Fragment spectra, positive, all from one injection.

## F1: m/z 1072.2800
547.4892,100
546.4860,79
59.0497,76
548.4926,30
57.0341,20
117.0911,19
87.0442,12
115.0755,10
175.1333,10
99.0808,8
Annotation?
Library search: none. Formula: undetermined. Small ions: 99.0808 C6H11O+, 87.0442 C4H7O2+, 59.0497 C3H7O+, 57.0341 C3H5O+. Elutes at 6.7 min.

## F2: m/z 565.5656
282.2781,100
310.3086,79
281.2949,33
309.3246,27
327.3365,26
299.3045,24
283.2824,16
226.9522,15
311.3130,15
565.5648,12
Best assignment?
[M+H]+ of C36H72N2O2; probably N-[2-(hexadecanoylamino)ethyl]octadecanamide, CCCCCCCCCCCCCCCCCC(=O)NCCNC(=O)CCCCCCCCCCCCCCC or a near isomer. (p = 0.73). Elutes at 7.6 min.
Chance of each structure for C36H72N2O2 [M+H]+: N-[2-(hexadecanoylamino)ethyl]octadecanamide, CCCCCCCCCCCCCCCCCC(=O)NCCNC(=O)CCCCCCCCCCCCCCC: 73% | other: 27%
Peak formulas, by exact mass: 565.5648: precursor | 327.3365: C20H43N2O+ | 310.3086: C20H40NO+ | 309.3246: C20H41N2+ | 299.3045: C18H39N2O+ | 282.2781: C18H36NO+ | 281.2949: C18H37N2+

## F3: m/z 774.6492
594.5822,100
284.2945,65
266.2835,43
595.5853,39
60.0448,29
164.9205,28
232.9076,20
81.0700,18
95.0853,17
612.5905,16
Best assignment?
A weak lead: HexCer 38:0;O3, C44H87NO9, [M+H]+. (p = 0.65). Elutes at 7.7 min.
Peak formulas, by exact mass: 612.5905: C38H78NO4+ (loss of C6H10O5) | 594.5822: C38H76NO3+ (loss of C6H12O6) | 284.2945: C18H38NO+ | 266.2835: C18H36N+ | 95.0853: C7H11+ | 81.0700: C6H9+ | 60.0448: C2H6NO+

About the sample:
Sample origin: Homo sapiens
MS platform: Q Exactive
Material: feces
Method: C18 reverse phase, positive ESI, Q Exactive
Extract: ethanol-water (9:1)
Time: day 2
